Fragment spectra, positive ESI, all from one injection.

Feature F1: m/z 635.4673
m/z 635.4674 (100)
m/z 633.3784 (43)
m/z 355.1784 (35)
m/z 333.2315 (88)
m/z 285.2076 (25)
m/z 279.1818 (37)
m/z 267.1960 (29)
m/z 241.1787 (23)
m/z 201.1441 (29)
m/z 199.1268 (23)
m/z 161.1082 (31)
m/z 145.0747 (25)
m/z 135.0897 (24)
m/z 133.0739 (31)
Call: Unknown. Retention time: 492 s.

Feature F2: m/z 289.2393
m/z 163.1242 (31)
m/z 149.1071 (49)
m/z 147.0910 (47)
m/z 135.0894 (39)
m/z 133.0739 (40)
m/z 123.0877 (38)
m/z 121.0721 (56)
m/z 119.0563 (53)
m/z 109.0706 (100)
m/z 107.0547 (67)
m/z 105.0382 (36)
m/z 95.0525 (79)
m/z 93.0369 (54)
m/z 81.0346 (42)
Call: By mass alone: 149.1071 C9H13N2+. Retention time: 456 s.

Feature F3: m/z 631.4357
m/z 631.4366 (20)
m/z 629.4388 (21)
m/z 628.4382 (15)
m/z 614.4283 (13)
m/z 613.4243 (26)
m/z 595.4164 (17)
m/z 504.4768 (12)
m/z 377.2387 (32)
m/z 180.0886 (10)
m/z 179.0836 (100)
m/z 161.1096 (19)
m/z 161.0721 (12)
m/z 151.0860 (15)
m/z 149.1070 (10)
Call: Losses from the precursor: H2O to 613.4243. By mass alone: 149.1070 C9H13N2+. Retention time: 505 s.

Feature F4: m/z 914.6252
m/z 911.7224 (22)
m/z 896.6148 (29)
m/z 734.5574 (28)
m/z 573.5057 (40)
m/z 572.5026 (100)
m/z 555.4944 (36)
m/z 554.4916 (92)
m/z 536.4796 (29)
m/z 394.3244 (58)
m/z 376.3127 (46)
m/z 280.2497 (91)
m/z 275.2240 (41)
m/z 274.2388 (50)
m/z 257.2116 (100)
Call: Losses from the precursor: H2O to 896.6148. Retention time: 525 s.

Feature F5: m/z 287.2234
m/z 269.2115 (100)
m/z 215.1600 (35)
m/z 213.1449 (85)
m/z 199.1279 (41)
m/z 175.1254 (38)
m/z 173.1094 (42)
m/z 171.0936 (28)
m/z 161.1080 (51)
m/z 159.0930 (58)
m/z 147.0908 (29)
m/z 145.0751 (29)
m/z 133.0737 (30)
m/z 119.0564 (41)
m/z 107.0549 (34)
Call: Losses from the precursor: H2O to 269.2115. Retention time: 424 s.

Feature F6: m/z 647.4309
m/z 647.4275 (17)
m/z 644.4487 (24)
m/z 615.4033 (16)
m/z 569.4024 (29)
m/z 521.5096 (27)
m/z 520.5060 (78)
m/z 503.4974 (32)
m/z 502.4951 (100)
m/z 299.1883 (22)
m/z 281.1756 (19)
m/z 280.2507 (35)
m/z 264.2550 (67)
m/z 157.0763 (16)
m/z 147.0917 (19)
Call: Losses from the precursor: CH4O to 615.4033. By mass alone: 157.0763 C10H9N2+, 147.0917 C9H11N2+. Retention time: 425 s.

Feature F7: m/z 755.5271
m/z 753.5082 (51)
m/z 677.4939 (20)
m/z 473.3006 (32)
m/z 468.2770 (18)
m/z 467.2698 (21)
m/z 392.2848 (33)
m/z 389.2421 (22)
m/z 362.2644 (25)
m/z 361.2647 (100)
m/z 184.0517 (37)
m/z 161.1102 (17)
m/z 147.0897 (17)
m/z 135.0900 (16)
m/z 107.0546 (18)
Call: No annotation. Retention time: 465 s.

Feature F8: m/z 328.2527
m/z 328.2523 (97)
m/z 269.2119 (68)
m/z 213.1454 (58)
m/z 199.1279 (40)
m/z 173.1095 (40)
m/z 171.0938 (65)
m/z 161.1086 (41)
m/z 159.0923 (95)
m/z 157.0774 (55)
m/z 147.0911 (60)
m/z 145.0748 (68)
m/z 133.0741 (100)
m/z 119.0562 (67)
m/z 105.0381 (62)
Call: No confident match or formula. Retention time: 438 s.

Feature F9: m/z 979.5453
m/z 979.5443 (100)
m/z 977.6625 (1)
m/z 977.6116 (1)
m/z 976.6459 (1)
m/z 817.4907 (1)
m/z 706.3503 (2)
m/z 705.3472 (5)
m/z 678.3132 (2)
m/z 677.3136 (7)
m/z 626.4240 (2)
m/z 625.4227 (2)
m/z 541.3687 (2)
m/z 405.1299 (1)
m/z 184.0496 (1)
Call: Losses from the precursor: C6H10O5 to 817.4907. Retention time: 483 s.

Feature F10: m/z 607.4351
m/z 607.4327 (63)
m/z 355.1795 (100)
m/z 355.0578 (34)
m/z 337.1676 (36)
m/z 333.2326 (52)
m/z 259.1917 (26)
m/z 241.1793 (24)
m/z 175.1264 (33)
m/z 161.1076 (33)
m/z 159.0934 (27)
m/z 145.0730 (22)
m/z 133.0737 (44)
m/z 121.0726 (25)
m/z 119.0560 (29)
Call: By mass alone: 161.1076 C10H13N2+. Retention time: 512 s.

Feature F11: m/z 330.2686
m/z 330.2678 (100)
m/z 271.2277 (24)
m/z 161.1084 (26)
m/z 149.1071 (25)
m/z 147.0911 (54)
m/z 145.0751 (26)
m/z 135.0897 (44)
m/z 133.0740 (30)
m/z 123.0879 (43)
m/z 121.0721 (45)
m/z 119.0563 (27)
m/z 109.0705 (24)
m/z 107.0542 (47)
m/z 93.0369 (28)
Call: No annotation. Retention time: 459 s.

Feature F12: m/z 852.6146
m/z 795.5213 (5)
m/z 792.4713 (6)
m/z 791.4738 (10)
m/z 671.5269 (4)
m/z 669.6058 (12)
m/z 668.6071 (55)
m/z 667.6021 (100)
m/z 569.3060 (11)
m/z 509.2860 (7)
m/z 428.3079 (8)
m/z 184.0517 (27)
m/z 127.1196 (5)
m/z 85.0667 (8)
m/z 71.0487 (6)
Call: Ion formula probably C48H87NO9P+. Retention time: 511 s.
Assigned peaks: 71.0487: C4H7O+; 509.2860: C24H46O9P+; 667.6021: C45H79O3+

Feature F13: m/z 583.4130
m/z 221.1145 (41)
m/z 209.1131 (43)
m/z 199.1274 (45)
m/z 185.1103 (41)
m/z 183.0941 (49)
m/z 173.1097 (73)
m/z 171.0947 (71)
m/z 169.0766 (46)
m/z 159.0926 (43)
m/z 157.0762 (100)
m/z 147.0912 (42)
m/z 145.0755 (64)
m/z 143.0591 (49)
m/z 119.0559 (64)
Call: By mass alone: 169.0766 C11H9N2+, 157.0762 C10H9N2+, 147.0912 C9H11N2+, 145.0755 C9H9N2+. Retention time: 509 s.

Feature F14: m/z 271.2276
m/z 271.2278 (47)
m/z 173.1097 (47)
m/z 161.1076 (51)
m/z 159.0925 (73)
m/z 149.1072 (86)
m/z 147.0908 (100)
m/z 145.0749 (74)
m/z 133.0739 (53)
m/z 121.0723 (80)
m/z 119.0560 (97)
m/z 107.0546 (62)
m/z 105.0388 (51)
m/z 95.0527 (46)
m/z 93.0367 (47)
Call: Not annotated. Retention time: 460 s.

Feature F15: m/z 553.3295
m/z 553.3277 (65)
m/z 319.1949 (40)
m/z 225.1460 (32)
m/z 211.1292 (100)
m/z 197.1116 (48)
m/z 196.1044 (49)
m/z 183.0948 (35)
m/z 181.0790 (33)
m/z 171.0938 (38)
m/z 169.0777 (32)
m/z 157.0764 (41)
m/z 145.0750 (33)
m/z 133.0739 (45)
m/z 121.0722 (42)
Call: By mass alone: 157.0764 C10H9N2+. Retention time: 435 s.

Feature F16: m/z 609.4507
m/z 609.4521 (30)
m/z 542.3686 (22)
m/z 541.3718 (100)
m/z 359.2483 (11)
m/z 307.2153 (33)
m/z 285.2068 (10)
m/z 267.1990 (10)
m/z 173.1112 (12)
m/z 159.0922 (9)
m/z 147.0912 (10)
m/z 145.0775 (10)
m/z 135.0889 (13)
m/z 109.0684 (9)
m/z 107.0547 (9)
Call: By mass alone: 159.0922 C10H11N2+, 147.0912 C9H11N2+. Retention time: 481 s.

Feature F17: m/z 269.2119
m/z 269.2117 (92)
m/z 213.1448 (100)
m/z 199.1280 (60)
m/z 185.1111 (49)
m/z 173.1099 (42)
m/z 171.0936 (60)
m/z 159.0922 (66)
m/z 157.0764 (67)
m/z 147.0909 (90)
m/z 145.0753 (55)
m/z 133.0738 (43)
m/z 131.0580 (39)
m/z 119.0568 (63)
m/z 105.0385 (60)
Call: No confident match or formula. Retention time: 437 s.

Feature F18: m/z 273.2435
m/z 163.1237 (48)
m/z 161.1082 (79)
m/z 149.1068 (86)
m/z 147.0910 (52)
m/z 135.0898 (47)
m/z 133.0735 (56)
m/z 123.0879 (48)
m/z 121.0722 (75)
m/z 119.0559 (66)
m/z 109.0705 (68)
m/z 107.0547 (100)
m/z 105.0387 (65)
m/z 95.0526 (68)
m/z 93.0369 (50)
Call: No annotation. Retention time: 443 s.

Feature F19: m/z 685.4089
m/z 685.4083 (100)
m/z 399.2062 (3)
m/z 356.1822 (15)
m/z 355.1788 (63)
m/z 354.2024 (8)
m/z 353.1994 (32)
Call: Ion formula C41H58NaO7+; adduct and structure open. Another ion of the same compound would help confirm this. Retention time: 453 s.

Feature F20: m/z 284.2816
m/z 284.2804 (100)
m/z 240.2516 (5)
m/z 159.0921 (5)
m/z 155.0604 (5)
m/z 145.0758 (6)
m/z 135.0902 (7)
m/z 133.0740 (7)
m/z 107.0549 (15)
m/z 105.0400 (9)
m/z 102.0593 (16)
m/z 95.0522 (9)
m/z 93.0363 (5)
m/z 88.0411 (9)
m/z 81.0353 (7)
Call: Unknown. Retention time: 471 s.

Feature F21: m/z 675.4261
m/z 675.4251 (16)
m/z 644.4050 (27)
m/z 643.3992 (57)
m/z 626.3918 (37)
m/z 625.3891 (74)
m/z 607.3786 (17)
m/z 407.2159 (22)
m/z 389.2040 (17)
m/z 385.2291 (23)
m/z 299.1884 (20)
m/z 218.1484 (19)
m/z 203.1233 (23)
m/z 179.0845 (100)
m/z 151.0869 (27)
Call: Losses from the precursor: CH4O to 643.3992. By mass alone: 151.0869 C8H11N2O+. Retention time: 447 s.

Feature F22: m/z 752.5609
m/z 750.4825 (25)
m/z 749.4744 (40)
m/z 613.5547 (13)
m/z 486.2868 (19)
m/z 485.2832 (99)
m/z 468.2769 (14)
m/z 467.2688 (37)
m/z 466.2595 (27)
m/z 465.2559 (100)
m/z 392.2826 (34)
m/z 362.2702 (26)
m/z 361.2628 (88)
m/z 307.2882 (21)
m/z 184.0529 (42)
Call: Ion formula probably C43H79NO7P+. This scan alone may not settle the call. Much of the strong signal is not assigned to this ion. Retention time: 504 s.

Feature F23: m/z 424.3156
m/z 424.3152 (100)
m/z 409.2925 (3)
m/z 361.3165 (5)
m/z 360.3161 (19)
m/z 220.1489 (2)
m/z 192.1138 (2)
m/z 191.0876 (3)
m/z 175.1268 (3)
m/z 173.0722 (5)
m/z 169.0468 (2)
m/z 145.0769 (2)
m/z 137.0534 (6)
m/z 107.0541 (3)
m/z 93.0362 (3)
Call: No confident match or formula. Retention time: 474 s.

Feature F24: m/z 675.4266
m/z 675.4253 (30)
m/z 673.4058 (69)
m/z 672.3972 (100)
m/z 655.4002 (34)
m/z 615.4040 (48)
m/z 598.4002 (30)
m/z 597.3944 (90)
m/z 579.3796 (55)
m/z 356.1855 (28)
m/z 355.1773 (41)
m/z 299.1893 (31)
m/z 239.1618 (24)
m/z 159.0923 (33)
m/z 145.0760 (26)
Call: Ion formula probably C42H59O7+. This scan alone may not settle the call. Retention time: 415 s.

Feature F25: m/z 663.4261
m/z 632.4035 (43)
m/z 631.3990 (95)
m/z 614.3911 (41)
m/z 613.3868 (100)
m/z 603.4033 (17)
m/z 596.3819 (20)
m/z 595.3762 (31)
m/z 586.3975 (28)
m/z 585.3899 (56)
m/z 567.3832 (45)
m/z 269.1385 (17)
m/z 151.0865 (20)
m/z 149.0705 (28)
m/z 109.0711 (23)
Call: C41H59O7+; most likely C41H58O7 as [M+H]+. No structure assigned. Retention time: 453 s.

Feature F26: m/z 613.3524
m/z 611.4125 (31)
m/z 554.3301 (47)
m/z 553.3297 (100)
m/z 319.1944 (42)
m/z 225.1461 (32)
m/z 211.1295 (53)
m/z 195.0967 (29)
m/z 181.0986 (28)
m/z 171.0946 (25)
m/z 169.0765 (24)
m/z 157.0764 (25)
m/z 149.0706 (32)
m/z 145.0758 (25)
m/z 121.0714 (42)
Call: Losses from the precursor: C2H4O2 to 553.3297. By mass alone: 169.0765 C11H9N2+, 157.0764 C10H9N2+, 145.0758 C9H9N2+. Retention time: 436 s.

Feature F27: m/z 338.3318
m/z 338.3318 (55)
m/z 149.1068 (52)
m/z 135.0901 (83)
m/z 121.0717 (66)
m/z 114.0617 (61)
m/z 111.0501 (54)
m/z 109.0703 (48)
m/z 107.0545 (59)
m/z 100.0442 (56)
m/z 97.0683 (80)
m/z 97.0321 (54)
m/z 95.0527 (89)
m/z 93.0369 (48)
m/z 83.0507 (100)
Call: Unassigned. Retention time: 524 s.

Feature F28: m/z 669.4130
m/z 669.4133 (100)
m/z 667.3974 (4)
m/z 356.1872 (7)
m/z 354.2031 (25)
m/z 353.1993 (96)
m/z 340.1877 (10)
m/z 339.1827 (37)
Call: Formula candidates: C38H57N2O8+, score 0.31. Retention time: 459 s.

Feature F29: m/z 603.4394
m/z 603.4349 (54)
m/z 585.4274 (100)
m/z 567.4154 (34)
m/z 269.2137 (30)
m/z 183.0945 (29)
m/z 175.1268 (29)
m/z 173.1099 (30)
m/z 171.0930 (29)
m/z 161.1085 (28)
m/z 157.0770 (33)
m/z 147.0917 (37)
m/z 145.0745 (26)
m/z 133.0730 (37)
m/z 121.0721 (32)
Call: Losses from the precursor: H2O to 585.4274. By mass alone: 147.0917 C9H11N2+. Retention time: 488 s.

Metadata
Organism or sample type: Sarcophyton glaucum
MS platform: maXis
Extract: dichloromethane-methanol (1:1)
Latitude and longitude as deposited: 7.54 N, 134.47 E
Method: C18 reverse phase, ESI positive, maXis
Genotype: clade F
Material: soft coral tissue, dried
Dataset: Sarcophyton coral samples from Palau
